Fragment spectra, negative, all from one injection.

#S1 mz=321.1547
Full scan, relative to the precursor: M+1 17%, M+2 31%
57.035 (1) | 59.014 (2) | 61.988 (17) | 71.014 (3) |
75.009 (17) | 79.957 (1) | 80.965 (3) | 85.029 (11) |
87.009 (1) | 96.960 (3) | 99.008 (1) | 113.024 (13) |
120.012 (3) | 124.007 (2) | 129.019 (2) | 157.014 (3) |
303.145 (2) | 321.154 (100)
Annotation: Ion formula C14H25O8-; adduct and structure open. RT 208 s. CE 30.
Peak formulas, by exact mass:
  m/z 57.035 C3H5O-
  m/z 59.014 C2H3O2-
  m/z 71.014 C3H3O2-
  m/z 75.009 C2H3O3-
  m/z 85.029 C4H5O2-
  m/z 87.009 C3H3O3-
  m/z 99.008 C4H3O3-
  m/z 113.024 C5H5O3-
  m/z 129.019 C5H5O4- (loss of C9H20O4)
  m/z 157.014 C6H5O5- (loss of C8H20O3)
  m/z 303.145 C14H23O7- (loss of H2O)
  m/z 321.154 C14H25O8- precursor

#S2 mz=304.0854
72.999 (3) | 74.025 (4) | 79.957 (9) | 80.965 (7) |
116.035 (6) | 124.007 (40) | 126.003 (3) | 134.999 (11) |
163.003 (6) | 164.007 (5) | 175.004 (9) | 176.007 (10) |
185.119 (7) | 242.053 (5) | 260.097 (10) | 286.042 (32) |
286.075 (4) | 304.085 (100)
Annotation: Ion C12H18NO6S-, likely [M-H]- of C12H19NO6S; structure open. Likely class: Carboxylic acids and derivatives. This scan alone may not settle the call. The spectrum may be mixed. RT 210 s. CE 30.
Candidates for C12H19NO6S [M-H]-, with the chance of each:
  NC(CSC(C=CCCCC(=O)O)CC(=O)O)C(=O)O (in silico): 0.17
  something else: 0.83
Peak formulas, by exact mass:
  m/z 74.025 C2H4NO2-
  m/z 80.965 HO3S-
  m/z 116.035 C4H6NO3- (loss of C8H12O3S)
  m/z 124.007 C2H6NO3S- (loss of C10H12O3)
  m/z 126.003 CH4NO6- (loss of C11H14S)
  m/z 185.119 C10H17O3- (loss of C2HNO3S)
  m/z 260.097 C11H18NO4S- (loss of CO2)
  m/z 286.075 C12H16NO5S- (loss of H2O)
  m/z 304.085 C12H18NO6S- precursor

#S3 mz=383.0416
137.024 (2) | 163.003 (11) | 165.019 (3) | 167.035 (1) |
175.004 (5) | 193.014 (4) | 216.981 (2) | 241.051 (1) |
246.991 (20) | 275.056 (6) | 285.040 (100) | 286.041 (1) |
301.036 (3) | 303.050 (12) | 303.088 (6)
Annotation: Tentative formulas, best first: C11H17N2O9P2- (92% of fragment height). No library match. The spectrum may be mixed. RT 210 s. CE 30.

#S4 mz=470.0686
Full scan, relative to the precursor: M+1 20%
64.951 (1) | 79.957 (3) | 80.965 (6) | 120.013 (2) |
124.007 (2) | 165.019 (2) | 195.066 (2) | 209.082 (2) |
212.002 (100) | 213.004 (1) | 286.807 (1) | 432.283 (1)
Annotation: Tentative formulas, best first: C18H20N3O8S2- (86% of fragment height). If right, neutral C18H21N3O8S2, [M-H]-. Under C18H20N3O8S2-: assigned ions: 212.002 C8H6NO4S-, 80.965 HO3S-. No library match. RT 210 s. CE 30.

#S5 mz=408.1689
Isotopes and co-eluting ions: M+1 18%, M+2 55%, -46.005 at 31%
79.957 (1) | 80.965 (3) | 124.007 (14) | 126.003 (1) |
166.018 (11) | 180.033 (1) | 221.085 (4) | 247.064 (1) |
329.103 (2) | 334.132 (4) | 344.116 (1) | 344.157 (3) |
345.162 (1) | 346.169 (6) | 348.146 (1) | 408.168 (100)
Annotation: Tentative formulas, best first: C17H30NO8S- (76% of fragment height). Under C17H30NO8S-: fragment formulas: 346.169 C16H28NO5S-, 334.132 C14H24NO6S-, 221.085 C9H17O4S-, 180.033 C5H10NO4S-, 166.018 C4H8NO4S-, 124.007 C2H6NO3S-, 80.965 HO3S-. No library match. RT 214 s. CE 30.

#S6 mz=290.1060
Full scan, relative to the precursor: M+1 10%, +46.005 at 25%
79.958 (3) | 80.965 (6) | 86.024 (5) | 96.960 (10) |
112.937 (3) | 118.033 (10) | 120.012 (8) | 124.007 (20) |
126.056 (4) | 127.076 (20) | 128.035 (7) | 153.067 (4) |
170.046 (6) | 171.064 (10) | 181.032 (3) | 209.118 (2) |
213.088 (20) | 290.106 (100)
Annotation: Ion formula probably C12H20NO5S-. Another ion of the same compound would help confirm this. RT 214 s. CE 30.
Peak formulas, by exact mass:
  m/z 80.965 HO3S-
  m/z 86.024 C3H4NO2-
  m/z 96.960 HO4S- (loss of C12H19NO)
  m/z 118.033 C4H8NOS- (loss of C8H12O4)
  m/z 120.012 C3H6NO2S- (loss of C9H14O3)
  m/z 124.007 C2H6NO3S- (loss of C10H14O2)
  m/z 126.056 C6H8NO2- (loss of C6H12O3S)
  m/z 127.076 C7H11O2- (loss of C5H9NO3S)
  m/z 128.035 C5H6NO3- (loss of C7H14O2S)
  m/z 170.046 C7H8NO4- (loss of C5H12OS)
  m/z 181.032 C9H9O2S- (loss of C3H11NO3)
  m/z 209.118 C12H17O3- (loss of H3NO2S)
  m/z 290.106 C12H20NO5S- precursor

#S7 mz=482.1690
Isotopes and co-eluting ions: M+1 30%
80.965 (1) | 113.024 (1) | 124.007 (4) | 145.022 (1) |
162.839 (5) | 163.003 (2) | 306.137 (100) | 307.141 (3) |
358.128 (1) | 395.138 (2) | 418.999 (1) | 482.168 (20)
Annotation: Losses from the precursor: C6H8O6 to 306.137. Tentative formulas, best first: C19H32NO11S- (77% of fragment height). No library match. RT 214 s. CE 30.

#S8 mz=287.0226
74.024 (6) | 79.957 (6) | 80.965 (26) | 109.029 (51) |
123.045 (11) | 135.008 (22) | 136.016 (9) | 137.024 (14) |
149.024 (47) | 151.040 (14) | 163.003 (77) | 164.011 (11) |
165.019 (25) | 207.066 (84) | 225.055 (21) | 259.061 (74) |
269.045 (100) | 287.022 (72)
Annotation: Ion C11H11O7S-, likely [M-H]- of C11H12O7S; structure open. This scan alone may not settle the call. The spectrum may be mixed. RT 218 s. CE 30.
Candidates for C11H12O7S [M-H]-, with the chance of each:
  O=C1CCC(Cc2ccc(OS(=O)(=O)O)c(O)c2)O1: 0.19
  O=C1CCC(Cc2ccc(O)c(OS(=O)(=O)O)c2)O1: 0.11
  something else: 0.70
Peak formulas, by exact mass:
  m/z 80.965 HO3S-
  m/z 109.029 C6H5O2- (loss of C5H6O5S)
  m/z 123.045 C7H7O2- (loss of C4H4O5S)
  m/z 137.024 C7H5O3- (loss of C4H6O4S)
  m/z 149.024 C8H5O3- (loss of C3H6O4S)
  m/z 151.040 C8H7O3- (loss of C3H4O4S)
  m/z 165.019 C8H5O4- (loss of C3H6O3S)
  m/z 207.066 C11H11O4- (loss of SO3)
  m/z 287.022 C11H11O7S- precursor

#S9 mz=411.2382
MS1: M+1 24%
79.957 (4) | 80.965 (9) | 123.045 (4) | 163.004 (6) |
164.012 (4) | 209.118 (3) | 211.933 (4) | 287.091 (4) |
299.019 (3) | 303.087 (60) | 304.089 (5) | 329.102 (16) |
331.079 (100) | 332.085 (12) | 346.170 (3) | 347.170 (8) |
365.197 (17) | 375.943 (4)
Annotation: Ion formula probably C22H35O7-. Much of the strong signal is not assigned to this ion. RT 218 s. CE 30.

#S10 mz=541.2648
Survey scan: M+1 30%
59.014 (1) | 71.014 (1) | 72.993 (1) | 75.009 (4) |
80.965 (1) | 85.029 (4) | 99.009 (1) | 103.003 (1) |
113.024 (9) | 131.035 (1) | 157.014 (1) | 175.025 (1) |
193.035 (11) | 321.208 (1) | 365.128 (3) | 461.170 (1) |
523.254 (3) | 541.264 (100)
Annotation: Ion formula probably C27H41O11-. RT 219 s. CE 30.
Peak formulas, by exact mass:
  m/z 59.014 C2H3O2-
  m/z 71.014 C3H3O2-
  m/z 72.993 C2HO3-
  m/z 75.009 C2H3O3-
  m/z 85.029 C4H5O2-
  m/z 99.009 C4H3O3-
  m/z 103.003 C3H3O4-
  m/z 113.024 C5H5O3-
  m/z 131.035 C5H7O4-
  m/z 157.014 C6H5O5-
  m/z 175.025 C6H7O6-
  m/z 193.035 C6H9O7-
  m/z 523.254 C27H39O10- (loss of H2O)
  m/z 541.264 C27H41O11- precursor

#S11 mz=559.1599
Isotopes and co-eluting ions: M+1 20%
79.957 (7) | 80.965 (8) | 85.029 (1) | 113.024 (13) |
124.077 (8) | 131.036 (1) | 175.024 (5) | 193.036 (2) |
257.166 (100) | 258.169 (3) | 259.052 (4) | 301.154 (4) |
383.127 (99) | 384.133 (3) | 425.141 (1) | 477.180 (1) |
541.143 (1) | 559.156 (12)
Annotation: Losses from the precursor: C6H8O6 to 383.127. No confident formula. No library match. RT 220 s. CE 30.

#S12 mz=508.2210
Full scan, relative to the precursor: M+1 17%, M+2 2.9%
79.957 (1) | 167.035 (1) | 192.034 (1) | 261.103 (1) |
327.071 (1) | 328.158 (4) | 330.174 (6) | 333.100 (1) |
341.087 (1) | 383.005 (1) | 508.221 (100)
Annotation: Losses from the precursor: C6H12O6 to 328.158. Tentative formulas, best first: C22H38NO10S- (76% of fragment height). If right, neutral C22H39NO10S, [M-H]-. Under C22H38NO10S-: fragments: 333.100 C14H21O7S-, 330.174 C16H28NO4S-, 328.158 C16H26NO4S-, 192.034 C6H10NO4S-, 167.035 C8H7O4-. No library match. RT 221 s. CE 30.

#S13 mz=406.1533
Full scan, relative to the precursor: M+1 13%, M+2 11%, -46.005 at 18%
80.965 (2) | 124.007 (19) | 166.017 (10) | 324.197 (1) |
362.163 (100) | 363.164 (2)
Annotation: Losses from the precursor: CO2 to 362.163. Tentative formulas, best first: C17H28NO8S- (89% of fragment height). Under C17H28NO8S-: fragment formulas: 362.163 C16H28NO6S-, 166.017 C4H8NO4S-, 124.007 C2H6NO3S-. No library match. RT 222 s. CE 30.

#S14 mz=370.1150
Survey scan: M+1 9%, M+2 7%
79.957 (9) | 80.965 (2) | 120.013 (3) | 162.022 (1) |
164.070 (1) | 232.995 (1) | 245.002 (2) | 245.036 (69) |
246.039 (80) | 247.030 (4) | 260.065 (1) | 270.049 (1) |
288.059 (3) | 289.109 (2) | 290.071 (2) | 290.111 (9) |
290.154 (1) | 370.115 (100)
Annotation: No confident formula. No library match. RT 224 s. CE 30.

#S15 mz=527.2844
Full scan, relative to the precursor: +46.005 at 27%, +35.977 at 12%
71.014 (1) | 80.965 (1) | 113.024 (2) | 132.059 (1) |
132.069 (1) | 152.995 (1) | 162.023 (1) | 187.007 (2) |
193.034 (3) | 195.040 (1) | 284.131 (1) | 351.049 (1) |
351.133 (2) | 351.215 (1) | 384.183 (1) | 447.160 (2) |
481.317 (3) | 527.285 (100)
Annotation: No confident formula. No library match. RT 224 s. CE 30.

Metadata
Sample origin: Mus musculus
Mass spectrometer: Thermo Orbitrap Exploris 120
Study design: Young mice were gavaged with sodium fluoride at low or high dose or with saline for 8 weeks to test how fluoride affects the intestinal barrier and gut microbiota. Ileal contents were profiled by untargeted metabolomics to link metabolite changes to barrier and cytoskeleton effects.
Sample metadata: time: 8 weeks; material: ileal contents; treatment: saline control (gavage); extract: 80% methanol-water; dose: 0 mg/kg; strain: C57BL/6J
Study: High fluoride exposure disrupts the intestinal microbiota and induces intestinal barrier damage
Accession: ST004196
